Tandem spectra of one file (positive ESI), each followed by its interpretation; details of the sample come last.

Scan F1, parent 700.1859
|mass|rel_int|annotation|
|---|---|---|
|71.0497|0.03||
|85.0288|0.05|C4H5O2+|
|106.0289|0.02||
|124.0393|0.18|C6H6NO2+|
|250.0705|0.03||
|268.0811|0.63|C12H14NO6+|
|287.0544|1.00|C15H11O6+|
Identity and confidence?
Ion formula probably C33H34NO16+. Retention time: 275 s.

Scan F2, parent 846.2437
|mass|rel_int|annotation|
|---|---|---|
|71.0497|0.04|C4H7O+|
|85.0288|0.07|C4H5O2+|
|124.0393|0.14|C6H6NO2+|
|129.0545|0.03||
|250.0705|0.03||
|268.0810|0.80|C12H14NO6+|
|287.0544|1.00|C15H11O6+|
|414.1389|0.05|C18H24NO10+|
|554.1285|0.12|C27H24NO12+|
Best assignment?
C39H44NO20+; most likely C39H43NO20 as [M+H]+. No structure assigned. Retention time: 275 s.

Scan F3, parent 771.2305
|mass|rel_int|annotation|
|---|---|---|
|85.0289|0.03||
|97.0287|0.18|C5H5O2+|
|103.0393|0.03||
|127.0389|1.00|C6H7O3+|
|145.0497|0.05|C6H9O4+|
|167.0336|0.22|C8H7O4+|
|175.0384|0.03||
|177.0544|0.04||
|207.0650|0.50|C11H11O4+|
|257.0789|0.03||
|275.0915|0.13|C15H15O5+|
|287.0544|0.05|C15H11O6+|
|303.0857|0.04||
|321.0958|0.09|C16H17O7+|
|334.1312|0.02||
|339.1082|0.03||
|433.1365|0.03||
|746.3766|0.02||
Identity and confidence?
C34H43O20+; most likely C34H42O20 as [M+H]+. No structure assigned. Retention time: 286 s.

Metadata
Source: Cladrastis kentukea
MS platform: Orbitrap Fusion
Sample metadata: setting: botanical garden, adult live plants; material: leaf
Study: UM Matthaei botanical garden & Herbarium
Tags: Plant peptides
